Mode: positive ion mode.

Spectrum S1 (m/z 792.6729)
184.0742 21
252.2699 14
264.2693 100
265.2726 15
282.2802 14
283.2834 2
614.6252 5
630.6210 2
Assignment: A weak lead: HexCer 42:2;O2, C48H91NO8, [M+H-H2O]+. Estimated probability 0.70. Elutes at 61.2 min.
Assigned peaks: 184.0742 C9H12O4+•; 252.2699 C17H34N+; 264.2693 C18H34N+; 282.2802 C18H36NO+; 614.6252 C42H80NO+

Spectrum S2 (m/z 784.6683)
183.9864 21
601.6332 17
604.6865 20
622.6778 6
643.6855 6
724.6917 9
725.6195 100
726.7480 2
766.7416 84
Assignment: Composition C46H90NO8+; not identified further. This scan alone may not settle the call. Elutes at 61.3 min.

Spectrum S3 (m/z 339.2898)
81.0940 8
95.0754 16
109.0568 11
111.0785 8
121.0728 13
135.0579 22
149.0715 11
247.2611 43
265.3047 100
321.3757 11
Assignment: Composition C21H39O3+; not identified further. This scan alone may not settle the call. Much of the strong signal is not assigned to this ion. Elutes at 61.4 min.

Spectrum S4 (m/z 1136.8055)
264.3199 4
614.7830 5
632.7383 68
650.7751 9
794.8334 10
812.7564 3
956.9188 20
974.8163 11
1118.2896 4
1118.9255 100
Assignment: Best ion formula, uncertain: C60H114NO18+. Another ion of the same compound would help confirm this. Much of the strong signal is not assigned to this ion. Elutes at 61.4 min.

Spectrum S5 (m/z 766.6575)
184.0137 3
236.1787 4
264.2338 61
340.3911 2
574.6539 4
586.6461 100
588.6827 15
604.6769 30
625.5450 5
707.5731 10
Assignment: Composition C46H88NO7+; not identified further. This scan alone may not settle the call. Elutes at 61.5 min.

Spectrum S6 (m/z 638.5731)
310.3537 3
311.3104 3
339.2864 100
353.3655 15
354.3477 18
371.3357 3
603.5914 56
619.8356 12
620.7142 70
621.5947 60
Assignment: Best ion formula, uncertain: C39H76NO5+. Much of the strong signal is not assigned to this ion. Elutes at 61.5 min.

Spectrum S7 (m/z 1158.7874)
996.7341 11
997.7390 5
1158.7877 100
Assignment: Tentatively CCCCCCCCCCCCCC=CC(O)C(COC1OC(CO)C(O)C(OC2OC(CO)C(O)C(O)C2O)C1OC1OC(CO)C(O)C(O)C1O)NC(=O)CCCCCCCCCCCCCCCCCCCCCCC or a related isomer (C60H113NO18, [M+Na]+). Class: Sphingolipids. Estimated probability 0.52. Elutes at 61.6 min.
Assigned peaks: 996.7341 C54H103NNaO13+; 1158.7877 precursor
Ranked candidates for C60H113NO18 [M+Na]+: CCCCCCCCCCCCCC=CC(O)C(COC1OC(CO)C(O)C(OC2OC(CO)C(O)C(O)C2O)C1OC1OC(CO)C(O)C(O)C1O)NC(=O)CCCCCCCCCCCCCCCCCCCCCCC (0.33); CCCCCCCCCCCCCC=CC(O)C(COC1OC(COC2OC(CO)C(OC3OC(CO)C(O)C(O)C3O)C(O)C2O)C(O)C(O)C1O)NC(=O)CCCCCCCCCCCCCCCCCCCCCCC (0.09); CCCCCCCCCCCCCC=CC(O)C(COC1OC(CO)C(OC2OC(CO)C(OC3OC(CO)C(O)C(O)C3O)C(O)C2O)C(O)C1O)NC(=O)CCCCCCCCCCCCCCCCCCCCCCC (0.07); iGb3Cer d18:1/24:0, CCCCCCCCCCCCCC=CC(O)C(COC1OC(CO)C(OC2OC(CO)C(O)C(OC3OC(CO)C(O)C(O)C3O)C2O)C(O)C1O)NC(=O)CCCCCCCCCCCCCCCCCCCCCCC (0.05); something else (0.46)

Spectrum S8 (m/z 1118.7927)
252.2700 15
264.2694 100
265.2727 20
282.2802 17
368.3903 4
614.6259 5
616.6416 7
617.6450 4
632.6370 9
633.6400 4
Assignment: Tentatively CCCCCCCCCCCCCC=CC(O)C(COC1OC(CO)C(OC2OC(CO)C(OC3OC(CO)C(O)C(O)C3O)C(O)C2O)C(O)C1O)NC(=O)CCCCCCCCCCCCCCCCCCCCCCC or a related isomer (C60H113NO18, [M+H-H2O]+). Class: Sphingolipids. Estimated probability 0.53. Elutes at 61.6 min.
Assigned peaks: 252.2700 C17H34N+; 264.2694 C18H34N+; 282.2802 C18H36NO+; 616.6416 C42H82NO+; 632.6370 C42H82NO2+
Ranked candidates for C60H113NO18 [M+H-H2O]+: CCCCCCCCCCCCCC=CC(O)C(COC1OC(CO)C(OC2OC(CO)C(OC3OC(CO)C(O)C(O)C3O)C(O)C2O)C(O)C1O)NC(=O)CCCCCCCCCCCCCCCCCCCCCCC (0.25); CCCCCCCCCCCCCC=CC(O)C(COC1OC(CO)C(O)C(OC2OC(CO)C(O)C(O)C2O)C1OC1OC(CO)C(O)C(O)C1O)NC(=O)CCCCCCCCCCCCCCCCCCCCCCC (0.07); CCCCCCCCCCCCCC=CC(O)C(COC1OC(COC2OC(CO)C(OC3OC(CO)C(O)C(O)C3O)C(O)C2O)C(O)C(O)C1O)NC(=O)CCCCCCCCCCCCCCCCCCCCCCC (0.06); iGb3Cer d18:1/24:0, CCCCCCCCCCCCCC=CC(O)C(COC1OC(CO)C(OC2OC(CO)C(O)C(OC3OC(CO)C(O)C(O)C3O)C2O)C(O)C1O)NC(=O)CCCCCCCCCCCCCCCCCCCCCCC (0.06); something else (0.56)

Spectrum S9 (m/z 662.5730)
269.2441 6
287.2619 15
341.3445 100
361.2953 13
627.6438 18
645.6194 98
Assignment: Composition C41H76NO5+; not identified further. This scan alone may not settle the call. Elutes at 61.7 min.

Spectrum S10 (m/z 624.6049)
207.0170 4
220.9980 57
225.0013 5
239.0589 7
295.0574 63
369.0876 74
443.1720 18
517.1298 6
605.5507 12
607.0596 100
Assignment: Likely siloxane background ion. This scan alone may not settle the call. Estimated probability 0.93. Elutes at 61.7 min.

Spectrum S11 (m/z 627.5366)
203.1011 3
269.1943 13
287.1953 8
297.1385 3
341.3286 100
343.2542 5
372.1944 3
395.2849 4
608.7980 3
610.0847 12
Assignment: Best ion formula, uncertain: C41H71O4+. This scan alone may not settle the call. Much of the strong signal is not assigned to this ion. Elutes at 61.8 min.

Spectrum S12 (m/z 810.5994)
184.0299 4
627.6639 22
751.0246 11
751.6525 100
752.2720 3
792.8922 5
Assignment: Best ion formula, uncertain: C46H85NO8P+. This scan alone may not settle the call. Much of the strong signal is not assigned to this ion. Elutes at 61.9 min.

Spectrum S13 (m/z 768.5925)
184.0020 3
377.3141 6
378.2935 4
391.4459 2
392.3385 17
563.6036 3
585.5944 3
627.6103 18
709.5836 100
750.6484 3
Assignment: Best ion formula, uncertain: C44H83NO7P+. Elutes at 62.0 min.

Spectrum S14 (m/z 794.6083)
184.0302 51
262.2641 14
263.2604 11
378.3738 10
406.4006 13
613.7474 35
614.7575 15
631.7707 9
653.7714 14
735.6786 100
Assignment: Best ion formula, uncertain: C46H85NO7P+. Much of the strong signal is not assigned to this ion. Elutes at 62.0 min.

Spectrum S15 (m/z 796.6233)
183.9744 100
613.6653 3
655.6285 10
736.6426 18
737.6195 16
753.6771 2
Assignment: Best ion formula, uncertain: C46H87NO7P+. Much of the strong signal is not assigned to this ion. Elutes at 62.3 min.

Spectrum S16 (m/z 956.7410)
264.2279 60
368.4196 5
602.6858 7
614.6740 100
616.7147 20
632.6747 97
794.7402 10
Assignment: Composition C54H102NO12+; not identified further. This scan alone may not settle the call. Elutes at 62.5 min.

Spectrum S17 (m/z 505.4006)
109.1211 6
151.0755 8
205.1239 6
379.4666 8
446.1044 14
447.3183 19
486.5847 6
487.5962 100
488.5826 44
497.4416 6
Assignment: Best ion formula, uncertain: C30H53N2O4+. This scan alone may not settle the call. Much of the strong signal is not assigned to this ion. Elutes at 62.6 min.

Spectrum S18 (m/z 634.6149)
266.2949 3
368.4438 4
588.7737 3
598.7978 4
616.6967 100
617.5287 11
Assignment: Composition C41H80NO3+; not identified further. This scan alone may not settle the call. Much of the strong signal is not assigned to this ion. Elutes at 62.9 min.

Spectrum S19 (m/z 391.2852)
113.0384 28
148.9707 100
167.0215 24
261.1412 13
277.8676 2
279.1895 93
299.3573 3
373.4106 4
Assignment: Ion C24H39O4+, likely [M+H]+ of C24H38O4; structure open. Much of the strong signal is not assigned to this ion. Elutes at 63.0 min.

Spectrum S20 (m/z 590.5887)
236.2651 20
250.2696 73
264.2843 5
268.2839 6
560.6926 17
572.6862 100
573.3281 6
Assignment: Composition C39H76NO2+; not identified further. This scan alone may not settle the call. Much of the strong signal is not assigned to this ion. Elutes at 63.0 min.

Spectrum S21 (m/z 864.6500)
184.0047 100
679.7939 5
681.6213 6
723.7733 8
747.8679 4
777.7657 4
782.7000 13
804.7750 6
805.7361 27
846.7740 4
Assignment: Best ion formula, uncertain: C50H91NO8P+. Elutes at 63.0 min.

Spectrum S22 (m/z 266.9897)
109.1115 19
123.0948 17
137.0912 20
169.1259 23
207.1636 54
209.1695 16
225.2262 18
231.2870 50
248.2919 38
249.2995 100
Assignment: Likely inorganic or metal-containing ion. This scan alone may not settle the call. Estimated probability 0.78. Elutes at 63.2 min.

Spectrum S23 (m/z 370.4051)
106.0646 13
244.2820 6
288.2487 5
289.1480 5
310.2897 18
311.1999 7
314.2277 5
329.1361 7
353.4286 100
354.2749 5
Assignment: Best ion formula, uncertain: C24H52NO+. This scan alone may not settle the call. Elutes at 63.3 min.

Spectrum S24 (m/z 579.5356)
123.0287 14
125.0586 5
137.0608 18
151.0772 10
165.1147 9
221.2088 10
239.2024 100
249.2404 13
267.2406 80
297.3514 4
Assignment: Composition C37H71O4+; not identified further. This scan alone may not settle the call. Elutes at 63.4 min.

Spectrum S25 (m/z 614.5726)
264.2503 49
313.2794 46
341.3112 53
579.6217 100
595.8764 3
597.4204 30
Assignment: Composition C37H76NO5+; not identified further. Much of the strong signal is not assigned to this ion. Elutes at 63.4 min.

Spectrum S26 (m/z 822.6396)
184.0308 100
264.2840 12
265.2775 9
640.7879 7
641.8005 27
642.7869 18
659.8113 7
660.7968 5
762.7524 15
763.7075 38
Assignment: A weak lead: PC 40:3, C48H90NO8P, [M+H-H2O]+. Much of the strong signal is not assigned to this ion. Elutes at 63.5 min.

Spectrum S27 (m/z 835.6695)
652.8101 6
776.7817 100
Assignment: Composition C47H93N2NaO6P+; not identified further. This scan alone may not settle the call. Elutes at 63.5 min.

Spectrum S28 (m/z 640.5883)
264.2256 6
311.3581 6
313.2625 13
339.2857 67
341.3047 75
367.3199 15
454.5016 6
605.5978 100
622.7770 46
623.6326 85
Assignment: Composition C39H78NO5+; not identified further. Much of the strong signal is not assigned to this ion. Elutes at 63.5 min.

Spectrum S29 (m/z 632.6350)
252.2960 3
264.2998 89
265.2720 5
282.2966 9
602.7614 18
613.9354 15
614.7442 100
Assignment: Best ion formula, uncertain: C42H82NO2+. This scan alone may not settle the call. Much of the strong signal is not assigned to this ion. Elutes at 63.5 min.

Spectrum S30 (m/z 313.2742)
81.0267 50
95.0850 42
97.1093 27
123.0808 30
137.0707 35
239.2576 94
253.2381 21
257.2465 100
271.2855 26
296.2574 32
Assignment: Best ion formula, uncertain: C19H37O3+. Elutes at 63.7 min.

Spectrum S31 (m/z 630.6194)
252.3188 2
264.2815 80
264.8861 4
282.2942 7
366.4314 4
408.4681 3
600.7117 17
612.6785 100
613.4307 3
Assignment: Composition C42H80NO2+; not identified further. This scan alone may not settle the call. Much of the strong signal is not assigned to this ion. Elutes at 63.7 min.

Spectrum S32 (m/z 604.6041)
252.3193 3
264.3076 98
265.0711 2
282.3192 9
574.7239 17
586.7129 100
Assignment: Composition C40H78NO2+; not identified further. This scan alone may not settle the call. Much of the strong signal is not assigned to this ion. Elutes at 63.8 min.

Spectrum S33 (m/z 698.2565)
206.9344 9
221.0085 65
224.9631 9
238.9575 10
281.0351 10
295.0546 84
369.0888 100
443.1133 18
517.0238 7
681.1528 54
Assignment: Likely siloxane background ion. This scan alone may not settle the call. Estimated probability 0.93. Elutes at 63.8 min.

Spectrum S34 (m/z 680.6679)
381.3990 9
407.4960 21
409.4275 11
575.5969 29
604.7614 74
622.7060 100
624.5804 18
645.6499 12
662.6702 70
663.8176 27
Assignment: Likely inorganic or metal-containing ion. Estimated probability 0.65. Elutes at 63.9 min.

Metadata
Source: Homo sapiens
Mass spectrometer: LTQ Orbitrap Velos
Study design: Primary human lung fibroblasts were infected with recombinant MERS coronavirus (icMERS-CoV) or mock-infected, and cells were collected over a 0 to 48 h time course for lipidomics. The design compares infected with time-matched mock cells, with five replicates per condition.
Treatment: mock infection (no virus)
Method: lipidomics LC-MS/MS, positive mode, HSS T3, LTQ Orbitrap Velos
Material: primary lung fibroblasts
Time: 48 h
Project: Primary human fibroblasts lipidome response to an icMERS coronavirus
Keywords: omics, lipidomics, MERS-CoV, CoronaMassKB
